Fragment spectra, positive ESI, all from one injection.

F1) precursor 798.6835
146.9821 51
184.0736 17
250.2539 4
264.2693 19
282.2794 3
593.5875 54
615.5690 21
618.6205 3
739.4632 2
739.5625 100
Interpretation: Ion formula probably C47H92NO8+. This scan alone may not settle the call. RT 24.2 min.

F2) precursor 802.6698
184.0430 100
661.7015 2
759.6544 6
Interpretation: Ion formula probably C46H93NO7P+. This scan alone may not settle the call. RT 24.3 min.

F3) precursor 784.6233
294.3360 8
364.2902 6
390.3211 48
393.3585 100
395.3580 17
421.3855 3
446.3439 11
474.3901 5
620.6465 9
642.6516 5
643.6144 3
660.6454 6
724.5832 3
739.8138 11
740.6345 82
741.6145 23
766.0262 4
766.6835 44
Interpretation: Ion formula probably C45H87NO7P+. RT 24.3 min.

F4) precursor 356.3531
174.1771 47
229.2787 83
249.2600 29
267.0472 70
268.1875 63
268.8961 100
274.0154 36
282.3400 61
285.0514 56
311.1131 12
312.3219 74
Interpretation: Ion formula probably C22H46NO2+. Much of the strong signal is not assigned to this ion. RT 24.3 min.

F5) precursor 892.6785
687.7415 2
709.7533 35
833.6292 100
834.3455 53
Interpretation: C50H96NNaO8P+; most likely C50H96NO8P as [M+Na]+. No structure assigned. Class: Glycerophospholipids. This scan alone may not settle the call. (p = 0.91). RT 24.3 min.
Peaks:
833.6292 = C47H89NNaO7P+•

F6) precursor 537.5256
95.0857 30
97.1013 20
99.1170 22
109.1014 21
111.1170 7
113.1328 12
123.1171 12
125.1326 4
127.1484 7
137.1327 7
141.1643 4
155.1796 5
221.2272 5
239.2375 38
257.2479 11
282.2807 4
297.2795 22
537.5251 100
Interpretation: Candidate ion formulas, none certain: C35H69O3+, score 0.90. The first would be C35H68O3 as [M+H]+. If C35H69O3+: assigned ions: 297.2795 C19H37O2+, 257.2479 C16H33O2+, 239.2375 C16H31O+, 221.2272 C16H29+, 155.1796 C11H23+, 141.1643 C10H21+, 137.1327 C10H17+, 127.1484 C9H19+, 125.1326 C9H17+, 123.1171 C9H15+, 113.1328 C8H17+, 111.1170 C8H15+, 109.1014 C8H13+, 99.1170 C7H15+, 97.1013 C7H13+, 95.0857 C7H11+. RT 24.4 min.

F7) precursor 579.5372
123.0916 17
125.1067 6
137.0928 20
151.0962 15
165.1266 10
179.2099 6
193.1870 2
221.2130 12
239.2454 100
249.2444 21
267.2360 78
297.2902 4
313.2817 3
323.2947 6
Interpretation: Composition C37H71O4+; not identified further. This scan alone may not settle the call. Much of the strong signal is not assigned to this ion. RT 24.4 min.

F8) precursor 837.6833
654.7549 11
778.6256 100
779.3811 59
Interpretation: Probably SM 42:1;O2, C47H95N2O6P, as [M+Na]+. This scan alone may not settle the call. (p = 0.78). RT 24.4 min.

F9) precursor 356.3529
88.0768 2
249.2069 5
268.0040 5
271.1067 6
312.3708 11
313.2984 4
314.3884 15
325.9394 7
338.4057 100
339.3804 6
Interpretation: Composition C22H46NO2+; not identified further. This scan alone may not settle the call. Much of the strong signal is not assigned to this ion. RT 24.5 min.

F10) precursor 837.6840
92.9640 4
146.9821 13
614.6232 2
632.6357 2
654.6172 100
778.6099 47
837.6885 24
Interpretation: Probably SM 42:1;O2, C47H95N2O6P, as [M+Na]+. (p = 0.83). RT 24.6 min.
Peaks:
146.9821 = C2H5NaO4P+
654.6172 = C42H81NNaO2+
778.6099 = C44H86NNaO6P+ (loss of C3H9N)
837.6885 = C47H95N2NaO6P+ precursor

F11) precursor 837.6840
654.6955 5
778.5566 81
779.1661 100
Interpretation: Composition C47H95N2NaO6P+; not identified further. This scan alone may not settle the call. Much of the strong signal is not assigned to this ion. RT 24.6 min.

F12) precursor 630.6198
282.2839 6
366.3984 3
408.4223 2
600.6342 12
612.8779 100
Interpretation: Composition C42H80NO2+; not identified further. This scan alone may not settle the call. Much of the strong signal is not assigned to this ion. RT 24.6 min.

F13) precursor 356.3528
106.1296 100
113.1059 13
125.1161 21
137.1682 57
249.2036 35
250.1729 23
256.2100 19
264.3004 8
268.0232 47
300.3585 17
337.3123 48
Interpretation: Ion formula probably C22H46NO2+. Much of the strong signal is not assigned to this ion. RT 24.7 min.

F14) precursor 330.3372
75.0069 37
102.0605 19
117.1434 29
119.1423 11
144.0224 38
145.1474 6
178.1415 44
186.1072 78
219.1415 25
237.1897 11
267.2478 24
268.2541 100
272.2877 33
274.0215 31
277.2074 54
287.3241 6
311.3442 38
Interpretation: Ion formula probably C20H44NO2+. Much of the strong signal is not assigned to this ion. RT 24.7 min.

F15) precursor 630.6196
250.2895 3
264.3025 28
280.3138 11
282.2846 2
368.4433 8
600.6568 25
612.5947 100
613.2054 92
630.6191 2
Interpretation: Ion formula probably C42H80NO2+. This scan alone may not settle the call. Much of the strong signal is not assigned to this ion. RT 24.8 min.

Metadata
Sample origin: Homo sapiens
Acquired on: LTQ Orbitrap Velos
Study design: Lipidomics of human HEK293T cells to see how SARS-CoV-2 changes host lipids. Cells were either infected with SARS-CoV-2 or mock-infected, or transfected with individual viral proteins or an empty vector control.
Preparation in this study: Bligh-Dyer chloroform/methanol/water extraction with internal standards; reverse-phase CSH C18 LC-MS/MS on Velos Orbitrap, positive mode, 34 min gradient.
Run details: time: 48 h; strain: HEK293T; material: cells; treatment: viral protein ORF3a plasmid
Study: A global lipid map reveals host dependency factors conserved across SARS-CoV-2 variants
